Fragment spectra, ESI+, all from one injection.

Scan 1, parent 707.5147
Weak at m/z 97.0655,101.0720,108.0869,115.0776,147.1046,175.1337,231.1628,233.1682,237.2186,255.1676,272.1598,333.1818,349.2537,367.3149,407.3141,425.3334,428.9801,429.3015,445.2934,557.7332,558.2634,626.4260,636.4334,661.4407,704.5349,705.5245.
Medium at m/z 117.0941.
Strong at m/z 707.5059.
Small ions: 101.0720 C4H9N2O+. No formula scored well. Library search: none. Retention 8.5 min.

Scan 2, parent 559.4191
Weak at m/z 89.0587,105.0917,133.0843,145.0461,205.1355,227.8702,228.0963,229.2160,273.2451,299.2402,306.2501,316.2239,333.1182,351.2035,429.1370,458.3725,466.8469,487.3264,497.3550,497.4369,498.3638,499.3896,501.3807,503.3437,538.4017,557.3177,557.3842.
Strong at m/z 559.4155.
Small ions: 105.0917 C5H13O2+, 89.0587 C4H9O2+. No formula scored well. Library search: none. Retention 7.3 min.

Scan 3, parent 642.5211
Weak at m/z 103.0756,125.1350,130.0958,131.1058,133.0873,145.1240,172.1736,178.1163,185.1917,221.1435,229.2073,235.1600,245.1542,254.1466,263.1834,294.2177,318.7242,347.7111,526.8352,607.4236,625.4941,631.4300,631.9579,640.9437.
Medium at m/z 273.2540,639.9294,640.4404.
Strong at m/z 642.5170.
Precursor loses NH3 to 625.4941. Small ions: 145.1240 C8H17O2+. No formula scored well. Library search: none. Retention 7.1 min.

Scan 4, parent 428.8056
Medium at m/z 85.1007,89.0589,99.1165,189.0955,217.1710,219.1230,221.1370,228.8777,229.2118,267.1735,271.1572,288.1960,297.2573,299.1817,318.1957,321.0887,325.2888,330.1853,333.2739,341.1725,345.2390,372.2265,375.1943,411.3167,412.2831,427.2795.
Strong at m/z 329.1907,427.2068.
Small ions: 99.1165 C7H15+, 89.0589 C4H9O2+, 85.1007 C6H13+. No formula scored well. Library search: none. Retention 6.8 min.

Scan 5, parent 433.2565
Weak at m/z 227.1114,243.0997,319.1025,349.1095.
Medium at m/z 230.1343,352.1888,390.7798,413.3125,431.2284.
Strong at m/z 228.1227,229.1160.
C18H38N2NaO8+; most likely C9H19NO4 as [2M+Na]+. No structure assigned. Another ion of the same compound would help confirm this. Estimated probability 0.75. Retention 9.8 min.
Peak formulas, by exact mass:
230.1343 = C9H21NNaO4+
227.1114 = C8H19O7+

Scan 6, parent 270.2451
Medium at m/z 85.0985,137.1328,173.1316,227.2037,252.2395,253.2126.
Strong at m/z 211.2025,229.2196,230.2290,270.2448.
Best ion formula, uncertain: C16H32NO2+. A better scan would help confirm this. Much of the strong signal is not assigned to this ion. Retention 7.0 min.

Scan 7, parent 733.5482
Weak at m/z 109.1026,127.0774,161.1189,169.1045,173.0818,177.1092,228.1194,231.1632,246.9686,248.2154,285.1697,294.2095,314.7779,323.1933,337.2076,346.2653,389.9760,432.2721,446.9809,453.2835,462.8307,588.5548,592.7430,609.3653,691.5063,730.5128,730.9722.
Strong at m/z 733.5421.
Best ion formula, uncertain: C38H78NaO11+. Another ion of the same compound would help confirm this. Retention 8.5 min.

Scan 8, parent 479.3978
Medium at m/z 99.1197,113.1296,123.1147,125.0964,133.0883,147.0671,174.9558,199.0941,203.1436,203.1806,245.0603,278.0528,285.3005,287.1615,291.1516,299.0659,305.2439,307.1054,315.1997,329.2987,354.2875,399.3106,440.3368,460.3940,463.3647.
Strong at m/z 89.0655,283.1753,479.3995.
Best ion formula, uncertain: C26H55O7+. A better scan would help confirm this. Much of the strong signal is not assigned to this ion. Retention 7.4 min.

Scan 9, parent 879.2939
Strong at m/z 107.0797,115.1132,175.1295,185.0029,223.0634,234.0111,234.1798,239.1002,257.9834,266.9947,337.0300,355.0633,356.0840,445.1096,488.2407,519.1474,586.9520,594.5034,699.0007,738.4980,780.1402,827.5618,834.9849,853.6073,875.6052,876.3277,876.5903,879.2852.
Small ions: 115.1132 C7H15O+, 107.0797 C3H11N2O2+. No formula scored well. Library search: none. Retention 9.6 min.

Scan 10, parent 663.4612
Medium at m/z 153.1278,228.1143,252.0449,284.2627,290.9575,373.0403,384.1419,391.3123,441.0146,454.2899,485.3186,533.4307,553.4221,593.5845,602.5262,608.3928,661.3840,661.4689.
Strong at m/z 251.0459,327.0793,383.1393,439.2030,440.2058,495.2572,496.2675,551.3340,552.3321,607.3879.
The ion is C42H64O4P+. A better scan would help confirm this. Estimated probability 0.91. Retention 9.4 min.
Candidates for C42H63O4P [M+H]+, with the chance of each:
0.16 Tris(2,4-di-tert-butylphenyl)phosphate, CC(C)(C)c1ccc(OP(=O)(Oc2ccc(C(C)(C)C)cc2C(C)(C)C)Oc2ccc(C(C)(C)C)cc2C(C)(C)C)c(C(C)(C)C)c1
0.03 tris(2,5-ditert-butylphenyl) phosphate, CC(C)(C)c1ccc(C(C)(C)C)c(OP(=O)(Oc2cc(C(C)(C)C)ccc2C(C)(C)C)Oc2cc(C(C)(C)C)ccc2C(C)(C)C)c1
0.81 other
Peak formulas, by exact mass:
607.3879 = C38H56O4P+ (C4H8 lost)
551.3340 = C34H48O4P+
485.3186 = C30H46O3P+
439.2030 = C26H32O4P+
383.1393 = C22H24O4P+
153.1278 = C10H17O+

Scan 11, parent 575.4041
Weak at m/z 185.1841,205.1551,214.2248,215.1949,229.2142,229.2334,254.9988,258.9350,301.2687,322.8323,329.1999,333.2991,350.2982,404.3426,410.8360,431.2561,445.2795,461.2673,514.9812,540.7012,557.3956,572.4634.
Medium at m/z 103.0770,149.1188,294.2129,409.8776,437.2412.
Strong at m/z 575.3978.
Precursor loses H2O to 557.3956. Small ions: 103.0770 C5H11O2+. No formula scored well. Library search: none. Retention 8.1 min.

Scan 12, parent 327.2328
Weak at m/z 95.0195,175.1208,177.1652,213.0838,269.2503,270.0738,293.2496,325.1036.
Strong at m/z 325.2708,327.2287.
Best ion formula, uncertain: C20H32NaO2+. Another ion of the same compound would help confirm this. Retention 7.4 min.

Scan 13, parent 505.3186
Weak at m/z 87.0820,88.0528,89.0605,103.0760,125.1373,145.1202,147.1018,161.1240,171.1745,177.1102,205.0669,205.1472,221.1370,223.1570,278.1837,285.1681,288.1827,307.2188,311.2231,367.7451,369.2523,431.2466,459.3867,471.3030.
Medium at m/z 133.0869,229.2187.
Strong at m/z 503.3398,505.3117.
Small ions: 89.0605 C4H9O2+, 87.0820 C5H11O+. No formula scored well. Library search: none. Retention 7.1 min.

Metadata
Source: Homo sapiens
Acquired on: maXis
Preparation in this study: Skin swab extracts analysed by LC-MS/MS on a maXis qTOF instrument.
Material: skin swab extract
Dataset: skin swabs
Keywords: skin swabs, lesions
MassIVE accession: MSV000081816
